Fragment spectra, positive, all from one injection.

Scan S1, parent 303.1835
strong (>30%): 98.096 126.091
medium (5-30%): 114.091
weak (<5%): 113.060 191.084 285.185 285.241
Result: By mass alone: 126.091 C7H12NO+, 114.091 C6H12NO+, 98.096 C6H12N+. No confident formula. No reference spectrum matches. Retention 8.4 min.

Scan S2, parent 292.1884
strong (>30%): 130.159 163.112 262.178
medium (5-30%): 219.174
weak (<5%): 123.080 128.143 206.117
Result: Tentative composition C15H27NNaO3+. This ion alone may not settle the call. Confidence 0.89. Retention 8.6 min.
Fragment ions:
  m/z 262.178 C14H25NNaO2+ loss of CH2O
  m/z 219.174 C15H23O+ loss of H4NNaO2
  m/z 163.112 C11H15O+
  m/z 130.159 C8H20N+

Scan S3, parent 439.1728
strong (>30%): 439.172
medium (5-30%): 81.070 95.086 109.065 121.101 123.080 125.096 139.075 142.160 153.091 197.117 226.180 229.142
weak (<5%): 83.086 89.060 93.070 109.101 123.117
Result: Ion C20H32KO8+, likely [M+K]+ of C20H32O8; structure open. This ion alone may not settle the call. Confidence 0.75. Retention 9.6 min.
Fragment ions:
  m/z 439.172 C20H32KO8+ precursor
  m/z 229.142 C12H21O4+
  m/z 197.117 C11H17O3+
  m/z 153.091 C9H13O2+
  m/z 139.075 C8H11O2+
  m/z 125.096 C8H13O+
  m/z 123.117 C9H15+
  m/z 123.080 C8H11O+
  m/z 121.101 C9H13+
  m/z 109.101 C8H13+
  m/z 109.065 C7H9O+
  m/z 95.086 C7H11+
  m/z 93.070 C7H9+
  m/z 89.060 C4H9O2+
  m/z 83.086 C6H11+
  m/z 81.070 C6H9+

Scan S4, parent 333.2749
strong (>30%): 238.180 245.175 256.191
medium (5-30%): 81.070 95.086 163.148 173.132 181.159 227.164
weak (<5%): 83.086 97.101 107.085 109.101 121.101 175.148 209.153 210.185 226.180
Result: Ion C17H37N2O4+, likely [M+NH4]+ of C17H33NO4; structure open. Confidence 0.72. Retention 8.0 min.
Fragment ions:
  m/z 256.191 C14H26NO3+ loss of C3H11NO
  m/z 245.175 C13H25O4+ loss of C4H12N2
  m/z 238.180 C14H24NO2+ loss of C3H13NO2
  m/z 181.159 C12H21O+
  m/z 173.132 C13H17+
  m/z 163.148 C12H19+
  m/z 107.085 C8H11+
  m/z 95.086 C7H11+
  m/z 81.070 C6H9+

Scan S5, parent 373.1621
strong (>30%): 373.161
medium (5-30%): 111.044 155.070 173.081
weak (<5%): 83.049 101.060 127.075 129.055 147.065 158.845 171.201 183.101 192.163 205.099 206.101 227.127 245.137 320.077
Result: Ion C19H26NaO6+, likely [M+Na]+ of C19H26O6; structure open. This ion alone may not settle the call. Confidence 0.82. Retention 8.7 min.
Fragment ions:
  m/z 373.161 C19H26NaO6+ precursor
  m/z 173.081 C8H13O4+
  m/z 155.070 C8H11O3+
  m/z 147.065 C6H11O4+
  m/z 129.055 C6H9O3+
  m/z 127.075 C7H11O2+
  m/z 111.044 C6H7O2+
  m/z 101.060 C5H9O2+
  m/z 83.049 C5H7O+

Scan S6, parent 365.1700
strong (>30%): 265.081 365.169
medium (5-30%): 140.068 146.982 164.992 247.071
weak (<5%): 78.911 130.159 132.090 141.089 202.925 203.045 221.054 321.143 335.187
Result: [M+Na]+ of C14H31O7P, probably bis(2-butoxyethyl) 2-hydroxyethyl phosphate, CCCCOCCOP(=O)(OCCO)OCCOCCCC. Likely class: Organic phosphoric acids and derivatives. Confidence 0.74. Retention 8.2 min.
Possible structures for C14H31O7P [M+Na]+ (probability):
  bis(2-butoxyethyl) 2-hydroxyethyl phosphate, CCCCOCCOP(=O)(OCCO)OCCOCCCC (74%)
  none of these (26%)
Fragment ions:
  m/z 365.169 C14H31NaO7P+ precursor
  m/z 321.143 C12H27NaO6P+ loss of C2H4O
  m/z 265.081 C8H19NaO6P+
  m/z 247.071 C8H17NaO5P+
  m/z 203.045 C6H13NaO4P+
  m/z 164.992 C2H7NaO5P+
  m/z 146.982 C2H5NaO4P+
  m/z 141.089 C6H14NaO2+

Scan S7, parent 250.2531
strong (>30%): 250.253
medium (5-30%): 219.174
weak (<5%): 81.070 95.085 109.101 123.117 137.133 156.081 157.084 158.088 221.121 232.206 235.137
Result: By mass alone: 123.117 C9H15+, 109.101 C8H13+, 95.085 C7H11+, 81.070 C6H9+. No confident formula. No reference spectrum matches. Retention 7.8 min.

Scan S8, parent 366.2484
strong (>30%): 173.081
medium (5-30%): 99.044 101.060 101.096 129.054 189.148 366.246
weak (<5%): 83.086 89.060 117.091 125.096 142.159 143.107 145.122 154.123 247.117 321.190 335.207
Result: Tentative composition C17H36NO7+. This ion alone may not settle the call. Confidence 0.51. Retention 8.7 min.
Fragment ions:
  m/z 366.246 C17H36NO7+ precursor
  m/z 189.148 C10H21O3+
  m/z 173.081 C8H13O4+
  m/z 129.054 C6H9O3+
  m/z 101.096 C6H13O+
  m/z 101.060 C5H9O2+
  m/z 99.044 C5H7O2+
  m/z 89.060 C4H9O2+

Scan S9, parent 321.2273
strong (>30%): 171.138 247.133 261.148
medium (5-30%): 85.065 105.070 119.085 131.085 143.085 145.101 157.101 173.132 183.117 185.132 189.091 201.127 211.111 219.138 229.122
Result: Tentative composition C16H33O6+. Confidence 0.54. Retention 9.2 min.
Possible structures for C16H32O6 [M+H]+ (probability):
  2-[2-[2-(2-hydroxyethoxy)ethoxy]ethoxy]ethyl octanoate, CCCCCCCC(=O)OCCOCCOCCOCCO (15%)
  CCCCC(CC)C(=O)OCCOCCOCCOCCO (4%)
  none of these (81%)
Fragment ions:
  m/z 219.138 C14H19O2+
  m/z 173.132 C13H17+
  m/z 171.138 C10H19O2+
  m/z 157.101 C12H13+
  m/z 145.101 C11H13+
  m/z 143.085 C11H11+
  m/z 131.085 C10H11+
  m/z 119.085 C9H11+
  m/z 105.070 C8H9+
  m/z 85.065 C5H9O+

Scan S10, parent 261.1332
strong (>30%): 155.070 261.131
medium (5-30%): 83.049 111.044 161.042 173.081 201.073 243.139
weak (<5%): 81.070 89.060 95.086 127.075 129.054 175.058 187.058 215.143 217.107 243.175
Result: Candidate ion formulas, none certain: C12H21O6+ (62% of fragment height). Top candidate: [M+H]+ of C12H20O6. Assuming C12H21O6+: main product ions: 217.107 C10H17O5+, 173.081 C8H13O4+, 155.070 C8H11O3+, 129.054 C6H9O3+, 127.075 C7H11O2+, 111.044 C6H7O2+, 95.086 C7H11+, 89.060 C4H9O2+, 83.049 C5H7O+, 81.070 C6H9+. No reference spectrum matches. Retention 9.3 min.

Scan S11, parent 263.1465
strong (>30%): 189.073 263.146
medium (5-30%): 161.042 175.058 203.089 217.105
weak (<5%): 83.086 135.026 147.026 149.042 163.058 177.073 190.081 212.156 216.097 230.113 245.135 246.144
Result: Ion C16H23OS+, likely [M+H]+ of C16H22OS; structure open. Confidence 0.81. Retention 9.7 min.
Possible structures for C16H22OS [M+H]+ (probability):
  CC1(C)CCCC2(C)c3ccccc3S(=O)CC12 (in silico) (11%)
  none of these (89%)
Fragment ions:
  m/z 263.146 C16H23OS+ precursor
  m/z 245.135 C16H21S+ loss of H2O
  m/z 217.105 C14H17S+ loss of C2H6O
  m/z 203.089 C13H15S+ loss of C3H8O
  m/z 189.073 C12H13S+ loss of C4H10O
  m/z 177.073 C11H13S+ loss of C5H10O
  m/z 175.058 C11H11S+ loss of C5H12O
  m/z 163.058 C10H11S+
  m/z 161.042 C10H9S+
  m/z 149.042 C9H9S+
  m/z 147.026 C9H7S+
  m/z 135.026 C8H7S+
  m/z 83.086 C6H11+

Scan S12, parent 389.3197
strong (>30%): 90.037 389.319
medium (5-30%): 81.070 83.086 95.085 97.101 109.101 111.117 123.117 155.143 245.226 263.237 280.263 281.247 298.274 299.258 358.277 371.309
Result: Neutral losses: H2O to 371.309. By mass alone: 155.143 C10H19O+, 123.117 C9H15+, 111.117 C8H15+, 109.101 C8H13+, 97.101 C7H13+, 95.085 C7H11+, 83.086 C6H11+, 81.070 C6H9+. Candidate ion formulas, none certain: C21H45N2O2S+ (91% of fragment height). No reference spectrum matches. Retention 8.4 min.

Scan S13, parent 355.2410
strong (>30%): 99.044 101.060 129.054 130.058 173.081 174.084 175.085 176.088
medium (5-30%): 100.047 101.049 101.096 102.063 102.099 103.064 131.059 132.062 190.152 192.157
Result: By mass alone: 129.054 C6H9O3+, 101.096 C6H13O+, 101.060 C5H9O2+, 99.044 C5H7O2+. No confident formula. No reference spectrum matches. Retention 8.8 min.

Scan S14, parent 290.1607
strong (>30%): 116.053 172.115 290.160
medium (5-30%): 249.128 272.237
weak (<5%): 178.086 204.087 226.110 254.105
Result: Ion C14H28NOS2+, likely [M+H]+ of C14H27NOS2; structure open. Confidence 0.71. Retention 8.6 min.
Fragment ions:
  m/z 290.160 C14H28NOS2+ precursor
  m/z 172.115 C9H18NS+
  m/z 116.053 C5H10NS+

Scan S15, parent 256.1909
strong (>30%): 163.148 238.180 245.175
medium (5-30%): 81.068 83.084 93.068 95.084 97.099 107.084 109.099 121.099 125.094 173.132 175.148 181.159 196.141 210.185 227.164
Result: Tentative composition C14H26NO3+. This ion alone may not settle the call. Retention 8.5 min.

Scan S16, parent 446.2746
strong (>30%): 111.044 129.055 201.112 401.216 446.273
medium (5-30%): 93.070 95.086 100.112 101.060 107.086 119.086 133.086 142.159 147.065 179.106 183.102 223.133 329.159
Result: Tentative composition C22H40NO8+. Confidence 0.72. Retention 9.5 min.
Fragment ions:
  m/z 446.273 C22H40NO8+ precursor
  m/z 401.216 C20H33O8+ loss of C2H7N
  m/z 329.159 C16H25O7+
  m/z 223.133 C13H19O3+
  m/z 201.112 C10H17O4+
  m/z 183.102 C10H15O3+
  m/z 179.106 C11H15O2+
  m/z 147.065 C6H11O4+
  m/z 133.086 C6H13O3+
  m/z 129.055 C6H9O3+
  m/z 119.086 C9H11+
  m/z 111.044 C6H7O2+
  m/z 107.086 C8H11+
  m/z 101.060 C5H9O2+
  m/z 95.086 C7H11+
  m/z 93.070 C7H9+

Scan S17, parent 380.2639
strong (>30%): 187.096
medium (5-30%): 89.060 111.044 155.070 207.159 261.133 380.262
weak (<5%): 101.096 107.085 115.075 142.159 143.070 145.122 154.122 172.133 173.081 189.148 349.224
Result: Candidate ion formulas, none certain: C18H38NO7+ (83% of fragment height). Top candidate: [M+NH4]+ of C18H34O7. Assuming C18H38NO7+: assigned ions: 207.159 C10H23O4+, 187.096 C9H15O4+, 155.070 C8H11O3+, 154.122 C9H16NO+, 111.044 C6H7O2+, 89.060 C4H9O2+. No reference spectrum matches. Retention 9.3 min.

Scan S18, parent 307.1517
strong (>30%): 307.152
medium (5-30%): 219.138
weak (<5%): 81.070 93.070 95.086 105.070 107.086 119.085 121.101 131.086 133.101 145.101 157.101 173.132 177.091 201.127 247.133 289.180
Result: Tentative composition C15H24NaO5+. Confidence 0.85. Retention 8.5 min.
Fragment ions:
  m/z 307.152 C15H24NaO5+ precursor
  m/z 247.133 C15H19O3+ loss of H5NaO2
  m/z 219.138 C14H19O2+ loss of CH5NaO3
  m/z 201.127 C14H17O+
  m/z 177.091 C11H13O2+
  m/z 173.132 C13H17+
  m/z 157.101 C12H13+
  m/z 145.101 C11H13+
  m/z 133.101 C10H13+
  m/z 131.086 C10H11+
  m/z 121.101 C9H13+
  m/z 119.085 C9H11+
  m/z 107.086 C8H11+
  m/z 105.070 C8H9+
  m/z 95.086 C7H11+
  m/z 93.070 C7H9+
  m/z 81.070 C6H9+

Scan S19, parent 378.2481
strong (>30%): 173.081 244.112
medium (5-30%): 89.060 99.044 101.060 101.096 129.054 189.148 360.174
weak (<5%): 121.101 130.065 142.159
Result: Tentative composition C18H36NO7+. This ion alone may not settle the call. Confidence 0.74. Retention 8.7 min.
Fragment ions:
  m/z 189.148 C10H21O3+
  m/z 173.081 C8H13O4+
  m/z 129.054 C6H9O3+
  m/z 101.096 C6H13O+
  m/z 101.060 C5H9O2+
  m/z 99.044 C5H7O2+
  m/z 89.060 C4H9O2+

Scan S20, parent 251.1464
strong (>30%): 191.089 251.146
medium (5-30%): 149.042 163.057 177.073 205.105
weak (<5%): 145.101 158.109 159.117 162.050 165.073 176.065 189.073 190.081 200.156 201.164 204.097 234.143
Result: Tentative composition C15H23OS+. Confidence 0.76. Retention 9.5 min.
Fragment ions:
  m/z 251.146 C15H23OS+ precursor
  m/z 234.143 C15H22S+•
  m/z 205.105 C13H17S+ loss of C2H6O
  m/z 201.164 C15H21+ loss of H2OS
  m/z 191.089 C12H15S+ loss of C3H8O
  m/z 189.073 C12H13S+ loss of C3H10O
  m/z 177.073 C11H13S+ loss of C4H10O
  m/z 176.065 C11H12S+•
  m/z 165.073 C10H13S+ loss of C5H10O
  m/z 163.057 C10H11S+ loss of C5H12O
  m/z 159.117 C12H15+ loss of C3H8OS
  m/z 149.042 C9H9S+
  m/z 145.101 C11H13+

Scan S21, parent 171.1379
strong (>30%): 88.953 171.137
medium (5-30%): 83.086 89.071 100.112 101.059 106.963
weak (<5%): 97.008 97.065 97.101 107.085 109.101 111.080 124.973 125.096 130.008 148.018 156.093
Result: Ion C10H19O2+, likely [M+H]+ of C10H18O2; structure open. Retention 8.7 min.

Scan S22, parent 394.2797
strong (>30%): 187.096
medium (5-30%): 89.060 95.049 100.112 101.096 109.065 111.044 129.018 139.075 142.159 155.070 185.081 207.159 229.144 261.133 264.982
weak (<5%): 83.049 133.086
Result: Ion C19H40NO7+, likely [M+NH4]+ of C19H36O7; structure open. This scan alone may not settle the call. Confidence 0.85. Retention 9.3 min.
Fragment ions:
  m/z 207.159 C10H23O4+
  m/z 187.096 C9H15O4+
  m/z 185.081 C9H13O4+
  m/z 155.070 C8H11O3+
  m/z 139.075 C8H11O2+
  m/z 129.018 C5H5O4+
  m/z 111.044 C6H7O2+
  m/z 109.065 C7H9O+
  m/z 101.096 C6H13O+
  m/z 95.049 C6H7O+
  m/z 89.060 C4H9O2+
  m/z 83.049 C5H7O+

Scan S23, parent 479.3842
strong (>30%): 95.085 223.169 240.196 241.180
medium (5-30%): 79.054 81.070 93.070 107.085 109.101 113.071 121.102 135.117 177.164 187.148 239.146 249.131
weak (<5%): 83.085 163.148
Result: Tentative composition C28H51N2O4+. Confidence 0.87. Retention 9.0 min.
Fragment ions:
  m/z 241.180 C14H25O3+
  m/z 240.196 C14H26NO2+
  m/z 223.169 C14H23O2+
  m/z 187.148 C14H19+
  m/z 177.164 C13H21+
  m/z 163.148 C12H19+
  m/z 135.117 C10H15+
  m/z 121.102 C9H13+
  m/z 113.071 C5H9N2O+
  m/z 109.101 C8H13+
  m/z 107.085 C8H11+
  m/z 95.085 C7H11+
  m/z 93.070 C7H9+
  m/z 83.085 C6H11+
  m/z 81.070 C6H9+
  m/z 79.054 C6H7+

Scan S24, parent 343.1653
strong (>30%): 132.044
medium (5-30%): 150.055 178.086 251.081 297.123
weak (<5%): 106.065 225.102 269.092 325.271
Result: [M+H]+ of C19H22N2O4; a weak lead is CCOC(=O)Nc1ccccc1Cc1ccccc1NC(=O)OCC or something close to it. Likely class: Benzene and substituted derivatives. Confidence 0.52. Retention 9.6 min.
Possible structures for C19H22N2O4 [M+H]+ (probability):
  CCOC(=O)Nc1ccccc1Cc1ccccc1NC(=O)OCC (32%)
  CCOC(=O)Nc1ccc(Cc2ccc(NC(=O)OCC)cc2)cc1 (26%)
  CCOC(=O)Nc1ccc(Cc2ccccc2NC(=O)OCC)cc1 (6%)
  none of these (36%)
Fragment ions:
  m/z 297.123 C17H17N2O3+ loss of C2H6O
  m/z 178.086 C10H12NO2+
  m/z 150.055 C8H8NO2+
  m/z 132.044 C8H6NO+

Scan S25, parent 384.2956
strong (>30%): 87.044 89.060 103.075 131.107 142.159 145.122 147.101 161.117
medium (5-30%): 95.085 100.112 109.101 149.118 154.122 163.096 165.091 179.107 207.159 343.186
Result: Tentative composition C18H42NO7+. Confidence 0.53. Retention 8.9 min.
Fragment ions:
  m/z 207.159 C10H23O4+
  m/z 179.107 C11H15O2+
  m/z 165.091 C10H13O2+
  m/z 163.096 C7H15O4+
  m/z 161.117 C8H17O3+
  m/z 154.122 C9H16NO+
  m/z 149.118 C7H17O3+
  m/z 147.101 C7H15O3+
  m/z 145.122 C8H17O2+
  m/z 142.159 C9H20N+
  m/z 131.107 C7H15O2+
  m/z 109.101 C8H13+
  m/z 103.075 C5H11O2+
  m/z 100.112 C6H14N+
  m/z 95.085 C7H11+
  m/z 89.060 C4H9O2+
  m/z 87.044 C4H7O2+

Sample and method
Source given for the study: environmental samples
Acquired on: Q Exactive
Preparation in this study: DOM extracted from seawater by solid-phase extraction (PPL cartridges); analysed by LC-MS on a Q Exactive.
Material: coral reef seawater dissolved organic matter
Method: Q Exactive LC-MS
Setting: coral reef
Extract: solid-phase extraction (PPL)
Dataset: DOM - Curacao Coral Reef
